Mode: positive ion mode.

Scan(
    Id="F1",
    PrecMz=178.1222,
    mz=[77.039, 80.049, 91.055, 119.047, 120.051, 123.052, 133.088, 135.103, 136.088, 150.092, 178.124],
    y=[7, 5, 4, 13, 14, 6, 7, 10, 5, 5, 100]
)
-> C11H16NO+; most likely C11H15NO as [M+H]+. No structure assigned. Elutes at 567 s.
Peaks:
  77.039 C6H5+
  80.049 C5H6N+ (C6H10O lost)
  91.055 C7H7+ (C4H9NO lost)
  135.103 C9H13N+•
  136.088 C9H12O+•
  178.124 precursor

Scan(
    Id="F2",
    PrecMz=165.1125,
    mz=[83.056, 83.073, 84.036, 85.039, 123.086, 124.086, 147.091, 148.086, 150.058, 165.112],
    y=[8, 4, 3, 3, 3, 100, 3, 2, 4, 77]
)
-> The ion is C8H13N4+. This scan alone may not settle the call. Elutes at 570 s.
Peaks:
  124.086 C6H10N3+ (C2H3N lost)
  165.112 precursor

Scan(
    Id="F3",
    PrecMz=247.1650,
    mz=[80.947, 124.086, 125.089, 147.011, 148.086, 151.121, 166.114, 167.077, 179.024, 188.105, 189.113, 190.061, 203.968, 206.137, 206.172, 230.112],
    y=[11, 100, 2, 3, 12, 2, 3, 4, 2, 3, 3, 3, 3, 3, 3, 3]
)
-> Tentative composition C12H19N6+. This scan alone may not settle the call. Elutes at 574 s.
Peaks:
  124.086 C6H10N3+
  148.086 C8H10N3+ (C4H9N3 lost)

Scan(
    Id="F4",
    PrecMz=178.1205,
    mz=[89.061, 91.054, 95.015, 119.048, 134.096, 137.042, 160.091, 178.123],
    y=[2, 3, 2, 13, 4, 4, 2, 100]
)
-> Small ions: 134.096 C9H12N+, 91.054 C7H7+. Often a marker: 91.054 (benzyl or tropylium); isomers are possible. Formula: undetermined. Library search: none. Elutes at 576 s.

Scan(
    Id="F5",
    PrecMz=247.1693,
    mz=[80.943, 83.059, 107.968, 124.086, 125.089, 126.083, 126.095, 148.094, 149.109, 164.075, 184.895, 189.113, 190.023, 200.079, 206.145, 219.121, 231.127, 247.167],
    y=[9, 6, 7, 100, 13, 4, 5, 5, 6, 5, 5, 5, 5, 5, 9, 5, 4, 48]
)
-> Tentative composition C16H23O2+. This scan alone may not settle the call. Much of the strong signal is not assigned to this ion. Elutes at 580 s.

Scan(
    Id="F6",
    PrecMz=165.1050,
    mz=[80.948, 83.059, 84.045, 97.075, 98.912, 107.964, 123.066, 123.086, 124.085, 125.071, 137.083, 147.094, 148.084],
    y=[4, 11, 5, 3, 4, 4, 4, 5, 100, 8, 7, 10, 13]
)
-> Mass differences fit H2O to 147.094. Formula: undetermined. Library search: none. Elutes at 581 s.

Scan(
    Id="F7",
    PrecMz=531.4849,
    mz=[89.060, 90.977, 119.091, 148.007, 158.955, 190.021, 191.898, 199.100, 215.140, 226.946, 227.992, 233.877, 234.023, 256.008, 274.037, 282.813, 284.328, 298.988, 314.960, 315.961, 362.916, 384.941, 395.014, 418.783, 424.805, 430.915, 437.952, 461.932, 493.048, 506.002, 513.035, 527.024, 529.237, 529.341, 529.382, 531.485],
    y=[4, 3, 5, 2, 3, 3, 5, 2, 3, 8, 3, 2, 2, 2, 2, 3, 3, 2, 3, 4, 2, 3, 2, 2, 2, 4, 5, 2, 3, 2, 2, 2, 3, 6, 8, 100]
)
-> Tentative composition C32H64N2NaO2+. This ion alone may not settle the call. Elutes at 581 s.

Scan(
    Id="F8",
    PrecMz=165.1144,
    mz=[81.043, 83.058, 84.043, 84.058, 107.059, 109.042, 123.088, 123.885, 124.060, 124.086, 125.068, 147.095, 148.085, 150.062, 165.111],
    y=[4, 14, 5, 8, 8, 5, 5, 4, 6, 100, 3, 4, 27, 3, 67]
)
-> Small ions: 124.086 C6H10N3+. Candidate ion formulas, none certain: C8H13N4+ 0.31. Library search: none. Elutes at 583 s.

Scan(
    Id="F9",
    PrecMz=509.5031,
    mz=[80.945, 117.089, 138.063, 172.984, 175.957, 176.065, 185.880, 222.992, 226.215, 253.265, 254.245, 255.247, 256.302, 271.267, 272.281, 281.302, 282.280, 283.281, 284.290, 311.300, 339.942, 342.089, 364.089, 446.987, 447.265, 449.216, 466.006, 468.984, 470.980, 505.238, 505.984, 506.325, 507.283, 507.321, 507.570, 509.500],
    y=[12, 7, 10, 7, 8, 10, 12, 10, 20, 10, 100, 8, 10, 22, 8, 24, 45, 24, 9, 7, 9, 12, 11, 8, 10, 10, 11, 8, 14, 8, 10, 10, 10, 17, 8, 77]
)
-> Tentative composition C32H65N2O2+. This scan alone may not settle the call. Elutes at 583 s.

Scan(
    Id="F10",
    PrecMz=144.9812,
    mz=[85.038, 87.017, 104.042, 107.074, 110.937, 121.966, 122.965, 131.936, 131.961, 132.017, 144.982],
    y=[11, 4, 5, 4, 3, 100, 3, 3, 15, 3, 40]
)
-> Likely inorganic or metal-containing ion. Elutes at 584 s.

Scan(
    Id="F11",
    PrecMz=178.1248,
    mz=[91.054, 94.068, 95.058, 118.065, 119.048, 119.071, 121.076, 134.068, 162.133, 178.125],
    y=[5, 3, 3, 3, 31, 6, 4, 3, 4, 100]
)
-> Formula: undetermined. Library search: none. Elutes at 589 s.

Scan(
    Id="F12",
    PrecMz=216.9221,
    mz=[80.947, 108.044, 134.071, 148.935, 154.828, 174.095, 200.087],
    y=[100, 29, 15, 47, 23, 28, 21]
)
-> Probably not a sample metabolite as such: salt cluster ion, C2O2ClF3Na3+. This scan alone may not settle the call. Elutes at 591 s.

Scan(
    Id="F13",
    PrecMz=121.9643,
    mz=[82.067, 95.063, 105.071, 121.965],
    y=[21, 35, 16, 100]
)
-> Likely inorganic or metal-containing ion. This scan alone may not settle the call. Elutes at 592 s.

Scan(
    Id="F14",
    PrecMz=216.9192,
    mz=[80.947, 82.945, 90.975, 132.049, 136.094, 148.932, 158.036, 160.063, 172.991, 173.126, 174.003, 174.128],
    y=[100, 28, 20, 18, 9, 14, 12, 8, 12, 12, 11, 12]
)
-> Likely inorganic or metal-containing ion. This scan alone may not settle the call. Elutes at 594 s.

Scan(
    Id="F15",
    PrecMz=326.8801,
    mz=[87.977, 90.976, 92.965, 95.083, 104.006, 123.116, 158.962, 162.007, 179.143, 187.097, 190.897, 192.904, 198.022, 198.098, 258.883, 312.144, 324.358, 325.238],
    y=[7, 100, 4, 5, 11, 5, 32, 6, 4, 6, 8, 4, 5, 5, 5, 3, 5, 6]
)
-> Likely inorganic or metal-containing ion. This scan alone may not settle the call. Elutes at 599 s.

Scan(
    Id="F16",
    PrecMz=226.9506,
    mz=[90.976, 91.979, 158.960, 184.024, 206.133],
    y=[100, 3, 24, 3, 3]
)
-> Probably not a sample metabolite as such: salt cluster ion, C3HO4F3Na3+. This scan alone may not settle the call. Elutes at 600 s.

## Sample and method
Acquired on: maXis
Study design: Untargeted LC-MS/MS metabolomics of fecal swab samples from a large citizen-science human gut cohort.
Run type: blank
Study: AmericanGut3K dataset
